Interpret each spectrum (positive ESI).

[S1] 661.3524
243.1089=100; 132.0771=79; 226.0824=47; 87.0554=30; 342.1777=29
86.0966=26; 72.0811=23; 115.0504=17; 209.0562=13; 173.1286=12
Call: By mass alone: 173.1286 C8H17N2O2+, 115.0504 C4H7N2O2+, 87.0554 C3H7N2O+, 86.0966 C5H12N+, 72.0811 C4H10N+. Eluted at 132 s.

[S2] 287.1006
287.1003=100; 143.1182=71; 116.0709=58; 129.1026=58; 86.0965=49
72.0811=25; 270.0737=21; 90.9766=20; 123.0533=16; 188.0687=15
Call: The ion is C13H16N2NaO4+. Eluted at 119 s.
Peak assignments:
  m/z 287.1003 C13H16N2NaO4+ precursor
  m/z 270.0737 C13H13NNaO4+ (loss of NH3)
  m/z 188.0687 C9H11NNaO2+ (loss of C4H5NO2)
  m/z 129.1026 C6H13N2O+
  m/z 123.0533 C4H8N2NaO+
  m/z 116.0709 C5H10NO2+
  m/z 86.0965 C5H12N+
  m/z 72.0811 C4H10N+

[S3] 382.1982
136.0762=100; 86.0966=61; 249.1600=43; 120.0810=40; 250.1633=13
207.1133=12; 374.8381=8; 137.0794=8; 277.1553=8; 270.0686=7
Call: Likely formula C18H27N3O6 ([M+H]+, ion C18H28N3O6+). Eluted at 52 s.
Candidates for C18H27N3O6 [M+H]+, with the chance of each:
  Leu-Tyr-Ser, CC(C)CC(N)C(=O)NC(Cc1ccc(O)cc1)C(=O)NC(CO)C(=O)O 0.30
  Ile-Tyr-Ser, CCC(C)C(N)C(=O)NC(Cc1ccc(O)cc1)C(=O)NC(CO)C(=O)O 0.04
  none of these 0.66
Peak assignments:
  m/z 277.1553 C15H21N2O3+
  m/z 249.1600 C14H21N2O2+
  m/z 207.1133 C11H15N2O2+
  m/z 136.0762 C8H10NO+
  m/z 120.0810 C8H10N+
  m/z 86.0966 C5H12N+

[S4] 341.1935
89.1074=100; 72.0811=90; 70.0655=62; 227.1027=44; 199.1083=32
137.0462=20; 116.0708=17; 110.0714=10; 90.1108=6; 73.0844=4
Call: By mass alone: 137.0462 C5H5N4O+, 116.0708 C5H10NO2+, 110.0714 C5H8N3+, 89.1074 C4H13N2+, 72.0811 C4H10N+, 70.0655 C4H8N+. Formula candidates: C14H25N6O4+ (score 0.46, explains 90%). Eluted at 25 s.

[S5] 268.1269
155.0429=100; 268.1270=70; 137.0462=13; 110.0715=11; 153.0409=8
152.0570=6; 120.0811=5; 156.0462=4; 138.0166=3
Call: Likely formula C10H19N3O4 ([M+Na]+, ion C10H19N3NaO4+). Eluted at 31 s.
Peak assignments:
  m/z 268.1270 C10H19N3NaO4+ precursor
  m/z 155.0429 C4H8N2NaO3+
  m/z 120.0811 C8H10N+
  m/z 110.0715 C5H8N3+

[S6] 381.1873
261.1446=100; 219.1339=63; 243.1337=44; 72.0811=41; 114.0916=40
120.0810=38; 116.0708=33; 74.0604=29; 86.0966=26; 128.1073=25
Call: Likely formula C15H28N2O9 ([M+H]+, ion C15H29N2O9+). Eluted at 35 s.
Peak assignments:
  m/z 261.1446 C11H21N2O5+
  m/z 243.1337 C11H19N2O4+
  m/z 219.1339 C9H19N2O4+
  m/z 128.1073 C7H14NO+
  m/z 120.0810 C8H10N+
  m/z 116.0708 C5H10NO2+
  m/z 114.0916 C6H12NO+
  m/z 86.0966 C5H12N+
  m/z 74.0604 C3H8NO+
  m/z 72.0811 C4H10N+

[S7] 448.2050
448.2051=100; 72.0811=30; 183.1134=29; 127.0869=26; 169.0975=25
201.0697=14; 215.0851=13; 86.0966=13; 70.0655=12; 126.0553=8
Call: Best ion formula, uncertain: C17H30N5O9+. This ion alone may not settle the call. Eluted at 34 s.
Peak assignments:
  m/z 448.2051 C17H30N5O9+ precursor
  m/z 183.1134 C9H15N2O2+
  m/z 169.0975 C8H13N2O2+
  m/z 127.0869 C6H11N2O+
  m/z 126.0553 C6H8NO2+
  m/z 86.0966 C5H12N+
  m/z 72.0811 C4H10N+
  m/z 70.0655 C4H8N+

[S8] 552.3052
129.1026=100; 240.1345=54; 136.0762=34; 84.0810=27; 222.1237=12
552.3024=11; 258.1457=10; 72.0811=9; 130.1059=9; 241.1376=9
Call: Likely formula C26H41N5O8 ([M+H]+, ion C26H42N5O8+). A better scan would help confirm this. Eluted at 122 s.
Peak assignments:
  m/z 552.3024 C26H42N5O8+ precursor
  m/z 258.1457 C11H20N3O4+
  m/z 240.1345 C11H18N3O3+
  m/z 222.1237 C11H16N3O2+
  m/z 136.0762 C8H10NO+
  m/z 129.1026 C6H13N2O+
  m/z 84.0810 C5H10N+
  m/z 72.0811 C4H10N+

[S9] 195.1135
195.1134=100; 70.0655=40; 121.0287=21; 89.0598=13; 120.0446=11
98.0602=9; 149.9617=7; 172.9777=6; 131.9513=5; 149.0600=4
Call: [M+H]+ of C10H14N2O2; a weak lead is O=C1C2CCCN2C(=O)C2CCCN12 or something close to it. Eluted at 48 s.
Candidates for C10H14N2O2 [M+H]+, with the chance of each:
  O=C1C2CCCN2C(=O)C2CCCN12 0.50
  C=CCC1NC(=O)C2CCCN2C1=O 0.04
  none of these 0.46
Peak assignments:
  m/z 195.1134 C10H15N2O2+ precursor
  m/z 149.0600 C9H9O2+ (loss of CH6N2)
  m/z 121.0287 C7H5O2+ (loss of C3H10N2)
  m/z 120.0446 C7H6NO+ (loss of C3H9NO)
  m/z 98.0602 C5H8NO+ (loss of C5H7NO)
  m/z 70.0655 C4H8N+

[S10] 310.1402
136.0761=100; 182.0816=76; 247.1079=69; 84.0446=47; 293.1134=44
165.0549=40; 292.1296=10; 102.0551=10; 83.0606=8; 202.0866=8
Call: [M+H]+ of C14H19N3O5; a weak lead is Gln-Tyr, NC(=O)CCC(N)C(=O)NC(Cc1ccc(O)cc1)C(=O)O or something close to it. Eluted at 28 s.
Candidates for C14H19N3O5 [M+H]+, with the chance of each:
  Gln-Tyr, NC(=O)CCC(N)C(=O)NC(Cc1ccc(O)cc1)C(=O)O 0.70
  none of these 0.30
Peak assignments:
  m/z 293.1134 C14H17N2O5+ (loss of NH3)
  m/z 292.1296 C14H18N3O4+ (loss of H2O)
  m/z 247.1079 C13H15N2O3+ (loss of CH5NO2)
  m/z 202.0866 C12H12NO2+
  m/z 182.0816 C9H12NO3+
  m/z 165.0549 C9H9O3+
  m/z 136.0761 C8H10NO+
  m/z 102.0551 C4H8NO2+
  m/z 84.0446 C4H6NO+
  m/z 83.0606 C4H7N2+

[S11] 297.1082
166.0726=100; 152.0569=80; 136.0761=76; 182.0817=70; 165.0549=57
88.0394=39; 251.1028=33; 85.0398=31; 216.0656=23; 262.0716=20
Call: The ion is C13H17N2O6+. Eluted at 29 s.
Peak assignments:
  m/z 262.0716 C13H12NO5+ (loss of H2O + NH3)
  m/z 251.1028 C12H15N2O4+ (loss of CH2O2)
  m/z 216.0656 C12H10NO3+ (loss of CH7NO3)
  m/z 182.0817 C9H12NO3+
  m/z 165.0549 C9H9O3+
  m/z 136.0761 C8H10NO+
  m/z 88.0394 C3H6NO2+
  m/z 85.0398 C3H5N2O+

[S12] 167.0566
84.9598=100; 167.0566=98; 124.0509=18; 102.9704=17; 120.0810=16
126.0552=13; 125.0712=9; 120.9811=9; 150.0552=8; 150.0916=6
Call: Likely formula C6H6N4O2 ([M+H]+, ion C6H7N4O2+). Some main peaks are unassigned, so the spectrum may be mixed. Eluted at 27 s.

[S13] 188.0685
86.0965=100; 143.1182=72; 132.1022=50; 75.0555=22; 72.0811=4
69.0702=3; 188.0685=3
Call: Best ion formula, uncertain: C9H11NNaO2+. This ion alone may not settle the call. Some main peaks are unassigned, so the spectrum may be mixed. Eluted at 31 s.

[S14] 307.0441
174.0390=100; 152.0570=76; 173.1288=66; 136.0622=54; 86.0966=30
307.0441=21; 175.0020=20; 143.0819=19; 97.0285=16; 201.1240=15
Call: Best ion formula, uncertain: C10H12KN4O5+. This ion alone may not settle the call. Eluted at 23 s.

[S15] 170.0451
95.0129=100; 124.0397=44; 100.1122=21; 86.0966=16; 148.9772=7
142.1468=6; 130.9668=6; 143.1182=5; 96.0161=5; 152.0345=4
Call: Tentatively N-(2-furoyl)glycine, O=C(O)CNC(=O)c1ccco1 (C7H7NO4, [M+H]+). Eluted at 38 s.
Candidates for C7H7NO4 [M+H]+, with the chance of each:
  N-(2-furoyl)glycine, O=C(O)CNC(=O)c1ccco1 0.55
  none of these 0.45
Peak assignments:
  m/z 152.0345 C7H6NO3+ (loss of H2O)
  m/z 124.0397 C6H6NO2+ (loss of CH2O2)
  m/z 95.0129 C5H3O2+ (loss of C2H5NO2)

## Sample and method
Organism or sample type: Homo sapiens
Instrument: Q Exactive
Preparation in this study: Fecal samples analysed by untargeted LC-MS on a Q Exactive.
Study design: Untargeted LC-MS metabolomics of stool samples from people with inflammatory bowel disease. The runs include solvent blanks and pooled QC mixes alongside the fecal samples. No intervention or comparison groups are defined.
Clinical group: inflammatory bowel disease
Material: feces
Dataset: IBD Stool Samples Metabolomics
